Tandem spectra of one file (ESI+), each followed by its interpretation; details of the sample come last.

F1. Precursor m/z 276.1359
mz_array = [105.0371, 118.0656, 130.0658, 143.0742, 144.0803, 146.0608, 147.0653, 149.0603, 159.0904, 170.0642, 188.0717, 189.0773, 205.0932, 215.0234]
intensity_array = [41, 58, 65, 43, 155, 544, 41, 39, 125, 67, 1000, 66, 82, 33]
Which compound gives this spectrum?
[M+H]+ of C14H17N3O3; probably Alanyl-tryptophan, CC(N)C(=O)NC(Cc1c[nH]c2ccccc12)C(=O)O or a near isomer. Class: Carboxylic acids and derivatives. Estimated probability 0.71. RT = 1.7 min.
Ranked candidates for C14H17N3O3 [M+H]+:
- Alanyl-tryptophan, CC(N)C(=O)NC(Cc1c[nH]c2ccccc12)C(=O)O: 0.71
- none of these: 0.29
Peaks:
- m/z 118.0656 C8H8N+
- m/z 130.0658 C9H8N+
- m/z 144.0803 C10H10N+
- m/z 146.0608 C9H8NO+
- m/z 159.0904 C10H11N2+
- m/z 188.0717 C11H10NO2+ (C3H8N2O lost)

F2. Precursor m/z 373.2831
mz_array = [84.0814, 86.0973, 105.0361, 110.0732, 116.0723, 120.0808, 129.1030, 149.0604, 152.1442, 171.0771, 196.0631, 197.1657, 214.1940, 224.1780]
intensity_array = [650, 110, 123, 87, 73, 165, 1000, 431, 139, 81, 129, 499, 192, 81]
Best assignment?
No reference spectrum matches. Tentative formulas, best first: C23H37N2O2+ (score 0.10, explains 84%). Small ions: 116.0723 C5H10NO2+, 86.0973 C5H12N+, 84.0814 C5H10N+. RT = 1.7 min

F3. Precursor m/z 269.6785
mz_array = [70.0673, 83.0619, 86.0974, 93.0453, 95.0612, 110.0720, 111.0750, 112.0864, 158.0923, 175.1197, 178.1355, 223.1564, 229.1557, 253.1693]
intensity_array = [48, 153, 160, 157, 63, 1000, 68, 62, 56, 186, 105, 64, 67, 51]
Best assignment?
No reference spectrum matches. Formula: undetermined. RT = 1.7 min

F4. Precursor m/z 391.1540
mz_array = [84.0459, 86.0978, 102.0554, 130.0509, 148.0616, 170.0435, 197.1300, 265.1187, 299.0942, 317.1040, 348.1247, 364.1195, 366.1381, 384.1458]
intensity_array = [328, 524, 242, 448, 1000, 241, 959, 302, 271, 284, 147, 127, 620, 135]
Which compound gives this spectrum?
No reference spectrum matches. Formula: undetermined. Small ions: 102.0554 C4H8NO2+, 86.0978 C5H12N+, 84.0459 C4H6NO+. RT = 2.3 min

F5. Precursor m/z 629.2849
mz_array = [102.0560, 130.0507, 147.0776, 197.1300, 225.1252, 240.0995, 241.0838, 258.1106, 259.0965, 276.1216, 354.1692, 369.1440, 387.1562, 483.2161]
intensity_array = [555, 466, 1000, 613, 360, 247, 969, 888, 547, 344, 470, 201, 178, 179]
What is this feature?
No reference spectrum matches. Formula: undetermined. Small ions: 102.0560 C4H8NO2+. RT = 2.5 min

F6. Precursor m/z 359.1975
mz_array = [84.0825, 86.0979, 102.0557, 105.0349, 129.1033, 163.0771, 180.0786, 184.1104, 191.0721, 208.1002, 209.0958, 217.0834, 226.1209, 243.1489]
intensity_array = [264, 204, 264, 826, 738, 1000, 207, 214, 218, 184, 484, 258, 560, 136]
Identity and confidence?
Ion formula probably C20H27N2O4+. Estimated probability 0.55. RT = 2.5 min.
Peaks:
- m/z 84.0825 C5H10N+
- m/z 86.0979 C5H12N+
- m/z 102.0557 C4H8NO2+
- m/z 105.0349 C7H5O+
- m/z 129.1033 C6H13N2O+
- m/z 163.0771 C10H11O2+
- m/z 191.0721 C11H11O3+
- m/z 209.0958 C15H13O+
- m/z 243.1489 C15H19N2O+

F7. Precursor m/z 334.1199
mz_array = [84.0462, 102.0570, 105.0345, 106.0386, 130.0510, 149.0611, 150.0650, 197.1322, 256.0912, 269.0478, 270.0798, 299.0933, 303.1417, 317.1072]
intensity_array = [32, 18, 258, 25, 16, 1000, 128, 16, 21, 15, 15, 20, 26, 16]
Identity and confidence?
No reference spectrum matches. Tentative formulas, best first: C19H16N3O3+ (score 0.33, explains 83%). RT = 2.5 min

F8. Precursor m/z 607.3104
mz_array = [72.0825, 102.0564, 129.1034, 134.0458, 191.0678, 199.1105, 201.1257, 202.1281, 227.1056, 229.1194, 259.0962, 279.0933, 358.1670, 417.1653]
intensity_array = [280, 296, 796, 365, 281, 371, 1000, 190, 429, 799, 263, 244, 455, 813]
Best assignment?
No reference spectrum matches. Formula: undetermined. Small ions: 102.0564 C4H8NO2+, 72.0825 C4H10N+. RT = 2.7 min

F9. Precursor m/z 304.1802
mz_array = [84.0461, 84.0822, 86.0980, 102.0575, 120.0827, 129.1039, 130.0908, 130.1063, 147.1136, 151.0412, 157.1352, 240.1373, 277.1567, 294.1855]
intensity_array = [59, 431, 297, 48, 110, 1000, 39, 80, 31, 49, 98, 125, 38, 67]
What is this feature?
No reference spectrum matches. Formula: undetermined. Small ions: 86.0980 C5H12N+, 84.0822 C5H10N+, 84.0461 C4H6NO+. RT = 2.7 min

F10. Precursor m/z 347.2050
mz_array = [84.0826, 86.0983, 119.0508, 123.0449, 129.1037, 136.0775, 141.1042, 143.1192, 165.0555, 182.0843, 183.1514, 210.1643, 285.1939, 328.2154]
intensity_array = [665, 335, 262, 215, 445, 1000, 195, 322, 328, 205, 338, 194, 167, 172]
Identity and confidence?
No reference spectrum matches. Tentative formulas, best first: C13H27N6O5+ (score 0.09, explains 84%). Small ions: 141.1042 C7H13N2O+, 86.0983 C5H12N+, 84.0826 C5H10N+. RT = 2.8 min

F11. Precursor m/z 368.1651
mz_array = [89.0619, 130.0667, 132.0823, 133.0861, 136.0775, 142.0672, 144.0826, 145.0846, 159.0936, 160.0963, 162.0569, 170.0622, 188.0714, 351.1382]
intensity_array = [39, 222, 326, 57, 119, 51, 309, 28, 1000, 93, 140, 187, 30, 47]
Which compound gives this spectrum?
[M+H]+ of C20H21N3O4; probably Tryptophyltyrosine, NC(Cc1c[nH]c2ccccc12)C(=O)NC(Cc1ccc(O)cc1)C(=O)O or a near isomer. Class: Carboxylic acids and derivatives. Estimated probability 0.70. RT = 2.8 min.
Ranked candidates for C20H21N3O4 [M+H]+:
- Tryptophyltyrosine, NC(Cc1c[nH]c2ccccc12)C(=O)NC(Cc1ccc(O)cc1)C(=O)O: 0.70
- YW dipeptide, NC(Cc1ccc(O)cc1)C(=O)NC(Cc1c[nH]c2ccccc12)C(=O)O: 0.04
- none of these: 0.26
Peaks:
- m/z 130.0667 C9H8N+
- m/z 132.0823 C9H10N+
- m/z 136.0775 C8H10NO+
- m/z 142.0672 C10H8N+
- m/z 144.0826 C10H10N+
- m/z 159.0936 C10H11N2+
- m/z 162.0569 C9H8NO2+
- m/z 170.0622 C11H8NO+
- m/z 351.1382 C20H19N2O4+ (NH3 lost)

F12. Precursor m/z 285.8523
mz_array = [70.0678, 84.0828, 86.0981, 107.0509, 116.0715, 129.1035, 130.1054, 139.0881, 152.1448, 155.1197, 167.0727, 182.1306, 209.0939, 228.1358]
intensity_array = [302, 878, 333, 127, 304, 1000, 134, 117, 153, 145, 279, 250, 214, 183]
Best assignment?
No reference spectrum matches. Formula: undetermined. Small ions: 84.0828 C5H10N+. RT = 2.8 min

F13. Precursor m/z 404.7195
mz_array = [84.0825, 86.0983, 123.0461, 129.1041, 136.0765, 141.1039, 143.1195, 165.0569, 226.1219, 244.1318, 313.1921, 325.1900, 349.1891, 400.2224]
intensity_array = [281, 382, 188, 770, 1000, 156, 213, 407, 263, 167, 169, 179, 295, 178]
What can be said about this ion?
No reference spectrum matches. Formula: undetermined. Small ions: 86.0983 C5H12N+, 84.0825 C5H10N+. RT = 2.9 min

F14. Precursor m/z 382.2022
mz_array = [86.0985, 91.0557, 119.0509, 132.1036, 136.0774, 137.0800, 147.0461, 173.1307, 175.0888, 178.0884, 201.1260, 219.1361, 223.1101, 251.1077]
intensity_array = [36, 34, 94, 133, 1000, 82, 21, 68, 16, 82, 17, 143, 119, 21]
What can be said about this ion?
Ion C18H28N3O6+, likely [M+H]+ of C18H27N3O6; structure open. Class: Polypeptides. Estimated probability 1.00. RT = 2.9 min.
Ranked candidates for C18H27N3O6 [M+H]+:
- Tyr-Ser-Leu, CC(C)CC(NC(=O)C(CO)NC(=O)C(N)Cc1ccc(O)cc1)C(=O)O: 0.30
- Tyr-Ser-Ile, CCC(C)C(NC(=O)C(CO)NC(=O)C(N)Cc1ccc(O)cc1)C(=O)O: 0.03
- none of these: 0.67
Peaks:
- m/z 119.0509 C8H7O+
- m/z 132.1036 C6H14NO2+
- m/z 136.0774 C8H10NO+
- m/z 173.1307 C8H17N2O2+
- m/z 178.0884 C10H12NO2+

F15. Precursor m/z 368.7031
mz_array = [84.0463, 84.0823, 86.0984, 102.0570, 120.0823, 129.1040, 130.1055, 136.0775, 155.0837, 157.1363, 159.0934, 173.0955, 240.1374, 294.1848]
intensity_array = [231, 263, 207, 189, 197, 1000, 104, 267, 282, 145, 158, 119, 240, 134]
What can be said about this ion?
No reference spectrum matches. Formula: undetermined. Small ions: 102.0570 C4H8NO2+, 86.0984 C5H12N+, 84.0823 C5H10N+, 84.0463 C4H6NO+. RT = 2.9 min

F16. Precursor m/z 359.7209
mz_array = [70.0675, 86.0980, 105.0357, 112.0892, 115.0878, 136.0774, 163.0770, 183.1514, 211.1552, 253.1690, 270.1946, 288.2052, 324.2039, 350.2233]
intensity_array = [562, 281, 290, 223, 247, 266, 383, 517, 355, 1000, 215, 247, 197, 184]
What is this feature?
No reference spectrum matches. Formula: undetermined. Small ions: 115.0878 C5H11N2O+, 86.0980 C5H12N+. RT = 2.9 min

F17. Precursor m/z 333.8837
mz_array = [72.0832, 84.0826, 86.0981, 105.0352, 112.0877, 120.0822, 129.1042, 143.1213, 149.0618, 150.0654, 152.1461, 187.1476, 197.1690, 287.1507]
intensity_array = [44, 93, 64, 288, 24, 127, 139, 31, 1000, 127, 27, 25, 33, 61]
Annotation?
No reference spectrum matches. Formula: undetermined. Small ions: 129.1042 C6H13N2O+, 86.0981 C5H12N+, 84.0826 C5H10N+. RT = 2.9 min

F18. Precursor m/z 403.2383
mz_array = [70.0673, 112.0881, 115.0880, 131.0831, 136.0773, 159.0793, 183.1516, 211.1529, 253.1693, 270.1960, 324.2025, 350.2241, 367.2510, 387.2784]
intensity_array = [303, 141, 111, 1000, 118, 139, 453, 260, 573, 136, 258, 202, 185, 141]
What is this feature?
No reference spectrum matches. Formula: undetermined. Small ions: 115.0880 C5H11N2O+. RT = 3.0 min

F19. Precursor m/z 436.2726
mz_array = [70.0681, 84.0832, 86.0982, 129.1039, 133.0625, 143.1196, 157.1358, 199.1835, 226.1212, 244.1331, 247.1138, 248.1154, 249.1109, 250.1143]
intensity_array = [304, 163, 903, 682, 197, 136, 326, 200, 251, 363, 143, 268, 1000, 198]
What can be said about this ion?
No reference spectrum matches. Tentative formulas, best first: C23H39N3O3P+ (score 0.08, explains 80%). Small ions: 157.1358 C8H17N2O+, 86.0982 C5H12N+. RT = 3.0 min

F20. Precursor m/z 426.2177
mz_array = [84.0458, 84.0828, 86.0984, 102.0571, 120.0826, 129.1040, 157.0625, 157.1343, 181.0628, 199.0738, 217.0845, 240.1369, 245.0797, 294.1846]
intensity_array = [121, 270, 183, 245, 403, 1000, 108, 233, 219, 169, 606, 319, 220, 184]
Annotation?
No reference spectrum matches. Formula: undetermined. Small ions: 102.0571 C4H8NO2+, 86.0984 C5H12N+, 84.0828 C5H10N+, 84.0458 C4H6NO+. RT = 3.1 min

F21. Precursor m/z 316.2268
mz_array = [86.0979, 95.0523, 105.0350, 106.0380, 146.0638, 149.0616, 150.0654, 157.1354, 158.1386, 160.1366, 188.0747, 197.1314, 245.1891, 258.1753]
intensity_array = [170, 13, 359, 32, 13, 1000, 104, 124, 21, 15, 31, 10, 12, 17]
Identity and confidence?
Ion C15H30N3O4+, likely [M+H]+ of C15H29N3O4; structure open. This scan alone may not settle the call. Estimated probability 0.85. RT = 3.1 min.
Ranked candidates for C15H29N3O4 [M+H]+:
- Ala-Leu-Leu, CC(C)CC(NC(=O)C(CC(C)C)NC(=O)C(C)N)C(=O)O: 0.10
- Ala-Leu-Ile, CCC(C)C(NC(=O)C(CC(C)C)NC(=O)C(C)N)C(=O)O: 0.04
- Ala-Ile-Ile, CCC(C)C(NC(=O)C(NC(=O)C(C)N)C(C)CC)C(=O)O: 0.03
- Ala-Ile-Leu, CCC(C)C(NC(=O)C(C)N)C(=O)NC(CC(C)C)C(=O)O: 0.03
- none of these: 0.80
Peaks:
- m/z 86.0979 C5H12N+
- m/z 105.0350 C7H5O+
- m/z 149.0616 C9H9O2+
- m/z 157.1354 C8H17N2O+

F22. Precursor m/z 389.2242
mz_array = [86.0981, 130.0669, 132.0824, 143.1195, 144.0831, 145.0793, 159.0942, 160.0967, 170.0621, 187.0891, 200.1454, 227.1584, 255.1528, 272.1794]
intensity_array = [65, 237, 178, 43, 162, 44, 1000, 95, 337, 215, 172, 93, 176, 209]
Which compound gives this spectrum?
The ion is C20H29N4O4+. Estimated probability 1.00. RT = 3.1 min.
Peaks:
- m/z 86.0981 C5H12N+
- m/z 130.0669 C9H8N+
- m/z 132.0824 C9H10N+
- m/z 143.1195 C7H15N2O+
- m/z 170.0621 C11H8NO+
- m/z 187.0891 C11H11N2O+
- m/z 200.1454 C14H18N+
- m/z 255.1528 C16H19N2O+
- m/z 272.1794 C16H22N3O+

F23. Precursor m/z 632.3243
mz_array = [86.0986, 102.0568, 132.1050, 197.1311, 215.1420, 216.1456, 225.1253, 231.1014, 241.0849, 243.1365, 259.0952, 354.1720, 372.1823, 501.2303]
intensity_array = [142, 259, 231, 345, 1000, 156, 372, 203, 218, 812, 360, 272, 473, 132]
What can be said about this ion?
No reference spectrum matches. Formula: undetermined. Small ions: 102.0568 C4H8NO2+. RT = 3.1 min

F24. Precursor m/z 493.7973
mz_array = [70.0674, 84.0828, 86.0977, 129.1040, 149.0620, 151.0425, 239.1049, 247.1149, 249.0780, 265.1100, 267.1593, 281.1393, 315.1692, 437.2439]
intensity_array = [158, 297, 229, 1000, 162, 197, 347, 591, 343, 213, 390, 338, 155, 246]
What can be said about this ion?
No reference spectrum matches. Formula: undetermined. Small ions: 86.0977 C5H12N+, 84.0828 C5H10N+. RT = 3.2 min

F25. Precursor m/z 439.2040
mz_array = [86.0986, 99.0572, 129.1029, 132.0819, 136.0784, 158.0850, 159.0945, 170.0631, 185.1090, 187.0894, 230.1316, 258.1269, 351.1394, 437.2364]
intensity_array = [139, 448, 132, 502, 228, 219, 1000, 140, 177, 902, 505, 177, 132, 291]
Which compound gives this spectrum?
The ion is C23H27N4O5+. RT = 3.2 min

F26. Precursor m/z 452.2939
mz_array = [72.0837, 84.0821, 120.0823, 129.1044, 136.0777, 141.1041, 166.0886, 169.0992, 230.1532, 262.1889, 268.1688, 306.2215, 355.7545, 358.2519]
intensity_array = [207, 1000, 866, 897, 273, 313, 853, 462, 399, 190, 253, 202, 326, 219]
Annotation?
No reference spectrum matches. Tentative formulas, best first: C24H42N3O3S+ (score 0.09, explains 87%). Small ions: 129.1044 C6H13N2O+, 84.0821 C5H10N+. RT = 3.2 min

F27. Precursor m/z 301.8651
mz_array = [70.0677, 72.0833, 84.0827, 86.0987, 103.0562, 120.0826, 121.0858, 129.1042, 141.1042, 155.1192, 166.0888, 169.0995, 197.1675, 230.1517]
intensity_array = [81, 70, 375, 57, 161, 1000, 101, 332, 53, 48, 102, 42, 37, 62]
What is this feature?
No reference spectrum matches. Formula: undetermined. Small ions: 84.0827 C5H10N+. RT = 3.2 min

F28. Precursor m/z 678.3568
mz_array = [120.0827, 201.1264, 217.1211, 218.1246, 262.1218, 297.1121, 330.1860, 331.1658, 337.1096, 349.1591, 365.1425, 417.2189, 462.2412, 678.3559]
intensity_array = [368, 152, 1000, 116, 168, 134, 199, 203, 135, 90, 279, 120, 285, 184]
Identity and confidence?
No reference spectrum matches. Tentative formulas, best first: C39H53NO7P+ (score 0.30, explains 100%). RT = 3.2 min

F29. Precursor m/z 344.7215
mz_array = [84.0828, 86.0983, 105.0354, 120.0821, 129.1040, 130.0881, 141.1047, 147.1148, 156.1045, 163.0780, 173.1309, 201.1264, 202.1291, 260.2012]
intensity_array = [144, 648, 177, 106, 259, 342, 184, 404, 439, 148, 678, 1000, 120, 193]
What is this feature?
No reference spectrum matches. Formula: undetermined. Small ions: 86.0983 C5H12N+, 84.0828 C5H10N+. RT = 3.3 min

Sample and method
Sample origin: Homo sapiens
MS platform: maXis
Preparation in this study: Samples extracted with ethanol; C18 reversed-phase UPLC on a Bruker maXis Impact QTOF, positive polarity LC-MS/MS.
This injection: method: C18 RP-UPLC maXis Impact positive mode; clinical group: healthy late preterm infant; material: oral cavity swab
